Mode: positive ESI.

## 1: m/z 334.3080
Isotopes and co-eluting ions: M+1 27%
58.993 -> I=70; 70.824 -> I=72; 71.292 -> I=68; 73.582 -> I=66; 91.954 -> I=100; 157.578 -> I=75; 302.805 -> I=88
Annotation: Composition C22H40NO+; not identified further. A better scan would help confirm this. Some main peaks are unassigned, so the spectrum may be mixed. RT 4.4 min. CE 27.5.

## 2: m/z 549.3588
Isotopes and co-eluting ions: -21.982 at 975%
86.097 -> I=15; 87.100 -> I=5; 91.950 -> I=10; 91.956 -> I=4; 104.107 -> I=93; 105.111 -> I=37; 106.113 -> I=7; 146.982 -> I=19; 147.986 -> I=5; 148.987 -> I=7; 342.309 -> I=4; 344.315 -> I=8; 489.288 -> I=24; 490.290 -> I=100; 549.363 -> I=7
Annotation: Losses from the precursor: C3H9N to 490.290. Small ions: 104.107 C5H14NO+, 86.097 C5H12N+. Commonly read as 104.107 (choline), though other structures fit. RT 4.1 min. CE 27.5.

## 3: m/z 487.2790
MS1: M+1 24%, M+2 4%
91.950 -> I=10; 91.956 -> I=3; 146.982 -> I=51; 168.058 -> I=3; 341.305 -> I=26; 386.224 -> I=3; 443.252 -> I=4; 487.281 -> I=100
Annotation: Ion C23H45NaO7P+, likely [M+Na]+ of C23H45O7P; structure open. A better scan would help confirm this. Confidence 0.84. RT 4.3 min. CE 27.5.
Candidates for C23H45O7P [M+Na]+, with the chance of each: CCCCCCCCCCCCCCCCCC(=O)OCC(O)COP1(=O)OCCO1 (in silico) (15%); not listed (85%)
Peak formulas, by exact mass: 146.982 = C2H5NaO4P+; 341.305 = C21H41O3+; 443.252 = C21H41NaO6P+; 487.281 = C23H45NaO7P+ (precursor)

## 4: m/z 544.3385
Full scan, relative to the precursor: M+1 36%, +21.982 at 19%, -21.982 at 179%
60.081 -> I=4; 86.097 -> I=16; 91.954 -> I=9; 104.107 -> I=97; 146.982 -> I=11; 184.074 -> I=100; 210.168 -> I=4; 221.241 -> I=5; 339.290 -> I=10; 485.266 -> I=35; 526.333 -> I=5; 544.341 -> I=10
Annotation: Tentative composition C26H52NNaO7P+. Confidence 0.81. RT 4.3 min. CE 27.5.
Peak formulas, by exact mass: 60.081 = C3H10N+; 86.097 = C5H12N+; 104.107 = C5H14NO+; 146.982 = C2H5NaO4P+; 485.266 = C23H43NaO7P+; 544.341 = C26H52NNaO7P+ (precursor)

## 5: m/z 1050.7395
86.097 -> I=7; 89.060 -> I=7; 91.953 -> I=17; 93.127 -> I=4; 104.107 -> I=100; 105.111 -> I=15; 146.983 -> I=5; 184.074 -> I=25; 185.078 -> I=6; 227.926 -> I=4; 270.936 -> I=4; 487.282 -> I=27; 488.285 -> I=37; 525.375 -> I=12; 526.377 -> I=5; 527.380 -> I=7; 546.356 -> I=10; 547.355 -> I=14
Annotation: Small ions: 104.107 C5H14NO+, 89.060 C4H9O2+, 86.097 C5H12N+. Commonly read as 104.107 (choline), though other structures fit. The spectrum may be mixed. RT 4.1 min. CE 27.5.

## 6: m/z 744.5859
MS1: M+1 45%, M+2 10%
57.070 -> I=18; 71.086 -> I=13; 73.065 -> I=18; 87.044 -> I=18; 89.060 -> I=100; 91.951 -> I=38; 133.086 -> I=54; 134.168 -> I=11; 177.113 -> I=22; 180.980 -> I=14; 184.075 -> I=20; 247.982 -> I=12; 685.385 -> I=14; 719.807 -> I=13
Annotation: Tentatively CCCCCCCCCCCCCCCCOCCOCCOCCOCCOCCOCCOCCOCCOCCOCCOCCO or a related isomer (C38H78O12, [M+NH4]+). Confidence 0.59. RT 4.6 min. CE 27.5.
Candidates for C38H78O12 [M+NH4]+, with the chance of each: CCCCCCCCCCCCCCCCOCCOCCOCCOCCOCCOCCOCCOCCOCCOCCOCCO (59%); not listed (41%)
Peak formulas, by exact mass: 57.070 = C4H9+; 71.086 = C5H11+; 73.065 = C4H9O+; 87.044 = C4H7O2+; 89.060 = C4H9O2+; 133.086 = C6H13O3+; 177.113 = C8H17O4+

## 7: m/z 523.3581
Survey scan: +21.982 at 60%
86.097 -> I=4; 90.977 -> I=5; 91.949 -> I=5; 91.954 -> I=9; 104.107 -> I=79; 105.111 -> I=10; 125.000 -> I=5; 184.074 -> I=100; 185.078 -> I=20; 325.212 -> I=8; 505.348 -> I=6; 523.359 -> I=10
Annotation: Composition C26H53NO7P+; not identified further. What was isolated is the M+1 isotope of that ion. Confidence 0.98. RT 4.2 min. CE 27.5.

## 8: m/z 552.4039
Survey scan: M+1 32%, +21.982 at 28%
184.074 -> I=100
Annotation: Likely the lipid LPC 20:0 or its isomer PC O-20:0 (C28H58NO7P, [M+H]+). Confidence 0.83. RT 4.6 min. CE 27.5.
Peak formulas, by exact mass: 184.074 = C5H15NO4P+

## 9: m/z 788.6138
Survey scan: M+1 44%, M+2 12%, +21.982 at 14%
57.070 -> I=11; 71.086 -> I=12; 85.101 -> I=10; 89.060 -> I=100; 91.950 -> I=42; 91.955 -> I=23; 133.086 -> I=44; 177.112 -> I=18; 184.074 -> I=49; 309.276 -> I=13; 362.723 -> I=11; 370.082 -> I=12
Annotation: Small ions: 89.060 C4H9O2+, 85.101 C6H13+, 71.086 C5H11+, 57.070 C4H9+. Commonly read as 89.060 (polyethylene glycol unit), though other structures fit. RT 4.5 min. CE 27.5.

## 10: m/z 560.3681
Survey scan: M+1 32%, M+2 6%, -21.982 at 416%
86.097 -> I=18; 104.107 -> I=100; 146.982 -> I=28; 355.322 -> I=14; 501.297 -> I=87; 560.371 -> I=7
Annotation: Likely the lipid LPC 19:0 (C27H56NO7P, [M+Na]+). Confidence 0.89. RT 4.3 min. CE 27.5.
Peak formulas, by exact mass: 86.097 = C5H12N+; 104.107 = C5H14NO+; 146.982 = C2H5NaO4P+; 355.322 = C22H43O3+; 501.297 = C24H47NaO7P+; 560.371 = C27H56NNaO7P+ (precursor)

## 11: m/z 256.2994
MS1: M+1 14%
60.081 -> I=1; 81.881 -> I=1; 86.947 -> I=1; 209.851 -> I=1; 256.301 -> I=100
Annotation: Composition C17H38N+; not identified further. RT 4.4 min. CE 27.5.

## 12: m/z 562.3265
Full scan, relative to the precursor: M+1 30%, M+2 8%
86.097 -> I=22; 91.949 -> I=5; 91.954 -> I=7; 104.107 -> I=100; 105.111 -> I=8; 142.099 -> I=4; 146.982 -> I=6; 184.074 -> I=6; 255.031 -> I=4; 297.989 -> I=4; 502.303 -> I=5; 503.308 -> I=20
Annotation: Likely the lipid LPC 18:0 (C26H54NO7P, [M+K]+). Confidence 0.74. RT 4.3 min. CE 27.5.
Peak formulas, by exact mass: 86.097 = C5H12N+; 104.107 = C5H14NO+

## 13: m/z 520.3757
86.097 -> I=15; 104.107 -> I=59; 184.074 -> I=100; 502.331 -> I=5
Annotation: Ion C27H55NO6P+, likely [M+H]+ of C27H54NO6P; structure open. Confidence 0.73. The spectrum may be mixed. RT 4.4 min. CE 27.5.
Peak formulas, by exact mass: 86.097 = C5H12N+; 104.107 = C5H14NO+; 184.074 = C5H15NO4P+

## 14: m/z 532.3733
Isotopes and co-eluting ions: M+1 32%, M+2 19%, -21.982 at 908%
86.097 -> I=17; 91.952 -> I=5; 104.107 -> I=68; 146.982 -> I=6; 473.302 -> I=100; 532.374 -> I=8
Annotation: Likely the lipid LPC O-18:0 (C26H56NO6P, [M+Na]+). Confidence 0.84. RT 4.4 min. CE 27.5.
Peak formulas, by exact mass: 86.097 = C5H12N+; 104.107 = C5H14NO+; 146.982 = C2H5NaO4P+; 473.302 = C23H47NaO6P+; 532.374 = C26H56NNaO6P+ (precursor)

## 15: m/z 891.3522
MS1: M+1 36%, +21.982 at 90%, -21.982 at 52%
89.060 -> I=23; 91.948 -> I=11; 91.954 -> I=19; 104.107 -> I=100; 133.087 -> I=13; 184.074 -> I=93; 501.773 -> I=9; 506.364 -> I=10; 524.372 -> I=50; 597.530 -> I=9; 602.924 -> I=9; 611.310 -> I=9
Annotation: Small ions: 104.107 C5H14NO+, 89.060 C4H9O2+. Commonly read as 104.107 (choline), 89.060 (polyethylene glycol unit), though other structures fit. RT 4.1 min. CE 27.5.

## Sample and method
Organism: Mus musculus
Instrument: Thermo Q Exactive Orbitrap
Study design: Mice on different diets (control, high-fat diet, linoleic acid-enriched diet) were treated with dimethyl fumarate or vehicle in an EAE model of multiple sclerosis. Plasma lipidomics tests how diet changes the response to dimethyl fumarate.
Material: blood plasma
Treatment: vehicle
Medium: high-fat diet
Sample metadata: chromatography: Reversed phase; Thermo Acclaim C30 (150 x 2.1mm,3um); diet: HFD
Data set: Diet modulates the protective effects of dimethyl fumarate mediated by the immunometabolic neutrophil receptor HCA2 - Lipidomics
